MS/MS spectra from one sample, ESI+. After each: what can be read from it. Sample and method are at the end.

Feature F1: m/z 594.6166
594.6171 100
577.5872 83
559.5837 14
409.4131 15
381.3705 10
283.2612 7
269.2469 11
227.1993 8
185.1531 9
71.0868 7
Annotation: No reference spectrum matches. Formula: undetermined. Precursor loses H2O + NH3 to 559.5837. By mass alone: 71.0868 C5H11+. Eluted at 8.9 min.

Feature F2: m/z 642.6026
642.6092 15 C39H80NO5+ (precursor)
625.5785 2
607.5648 100 C39H75O4+ loss of H2O + NH3
341.3051 21 C21H41O3+
Annotation: Tentative composition C39H80NO5+. Eluted at 8.9 min.

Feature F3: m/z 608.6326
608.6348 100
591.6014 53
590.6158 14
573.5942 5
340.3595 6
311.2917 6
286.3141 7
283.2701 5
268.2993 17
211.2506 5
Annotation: Tentative composition C40H82NO2+. A better scan would help confirm this. Eluted at 9.0 min.

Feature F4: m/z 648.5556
648.5613 25 C40H74NO5+ (precursor)
545.4608 32
529.4592 100 C35H61O3+ loss of C5H13NO2
473.3963 43
442.2964 11
259.1684 9 C17H23O2+
221.1171 13 C13H17O3+
217.1593 6 C15H21O+
203.1069 28 C13H15O2+
161.0965 20 C11H13O+
Annotation: Tentative composition C40H74NO5+. Confidence 0.59. Eluted at 9.0 min.

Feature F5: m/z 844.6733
842.1894 5
827.6849 10
786.6032 100 C44H85NO8P+ loss of C4H10
784.7498 5
784.5300 7
703.6661 11 C46H87O4+ loss of C2H8NO4P
703.6382 5 C42H88O5P+ loss of C6H7NO3
659.5914 11
195.0360 49
184.0715 16
Annotation: Composition C48H95NO8P+; not identified further. Class: Glycerophospholipids. A better scan would help confirm this. Confidence 0.93. Eluted at 9.0 min.

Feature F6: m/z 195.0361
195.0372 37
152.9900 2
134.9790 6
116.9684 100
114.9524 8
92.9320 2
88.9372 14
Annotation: Reads as inorganic or metal-containing ion. Confidence 0.80. Eluted at 9.1 min.

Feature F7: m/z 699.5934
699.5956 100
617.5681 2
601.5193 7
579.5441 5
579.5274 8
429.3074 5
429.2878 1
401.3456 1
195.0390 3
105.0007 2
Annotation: Reads as inorganic or metal-containing ion. Confidence 0.80. Eluted at 9.1 min.

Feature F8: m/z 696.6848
696.6843 100 C44H90NO4+ (precursor)
679.6443 3
678.6746 39 C44H88NO3+ loss of H2O
661.6417 5
581.5430 26
370.3519 3
369.3509 39 C27H45+
310.3135 3
293.2117 3
282.2779 3 C18H36NO+
Annotation: Tentatively the lipid Cer 44:0;O3 (C44H89NO4, [M+H]+). Confidence 0.61. Eluted at 9.2 min.

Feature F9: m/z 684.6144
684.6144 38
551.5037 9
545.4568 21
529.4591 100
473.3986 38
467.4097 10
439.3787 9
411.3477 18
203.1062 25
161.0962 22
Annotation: Composition C41H82NO6+; not identified further. Some main peaks are unassigned, so the spectrum may be mixed. Eluted at 9.2 min.

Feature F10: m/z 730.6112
712.6757 5
695.5734 12 C49H75O2+ loss of H2O + NH3
695.4624 3
665.4219 6
369.3511 100 C27H45+
367.3376 27 C27H43+
327.2340 4 C22H31O2+
257.2309 3
243.2064 3
161.1317 3
Annotation: Likely the lipid CE 22:6;O (C49H76O3, [M+NH4]+). Confidence 0.83. Eluted at 9.2 min.

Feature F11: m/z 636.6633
636.6639 100 C42H86NO2+ (precursor)
619.6387 44 C42H83O2+ loss of NH3
618.6526 14 C42H84NO+ loss of H2O
601.6271 7 C42H81O+ loss of H2O + NH3
368.3851 4
367.3554 3 C24H47O2+
311.2952 3 C20H39O2+
283.2635 4 C18H35O2+
269.2446 3
268.2991 10 C18H38N+
Annotation: Composition C42H86NO2+; not identified further. A better scan would help confirm this. Confidence 0.94. Eluted at 9.4 min.

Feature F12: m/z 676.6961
676.6945 35 C45H90NO2+ (precursor)
659.6704 100 C45H87O2+ loss of NH3
657.5472 4
641.6319 28
616.1694 4
361.3530 4
309.2823 3
Annotation: Tentative composition C45H90NO2+. Confidence 0.77. Eluted at 9.7 min.

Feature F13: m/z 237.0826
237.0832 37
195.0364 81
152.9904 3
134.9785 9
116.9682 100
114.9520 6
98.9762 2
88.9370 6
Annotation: Probably not a sample metabolite as such: calcium adduct ion, CaC8H21O3S+. Confidence 0.93. Eluted at 9.8 min.

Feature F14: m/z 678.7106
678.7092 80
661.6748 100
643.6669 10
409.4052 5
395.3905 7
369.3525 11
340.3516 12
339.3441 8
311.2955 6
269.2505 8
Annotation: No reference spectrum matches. Tentative formulas, best first: C45H92NO2+, score 0.56. Assuming C45H92NO2+: peaks explained: 409.4052 C27H53O2+, 395.3905 C26H51O2+, 311.2955 C20H39O2+. Eluted at 9.8 min.

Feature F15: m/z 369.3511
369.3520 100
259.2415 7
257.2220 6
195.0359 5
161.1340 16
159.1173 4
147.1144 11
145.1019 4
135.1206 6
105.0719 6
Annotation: Composition C27H45+; not identified further. Eluted at 9.9 min.

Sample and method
Source: Mus musculus
Method: positive ion mode
Material: Plasma
Health: diabetic
Genotype: db/db diabetic
Data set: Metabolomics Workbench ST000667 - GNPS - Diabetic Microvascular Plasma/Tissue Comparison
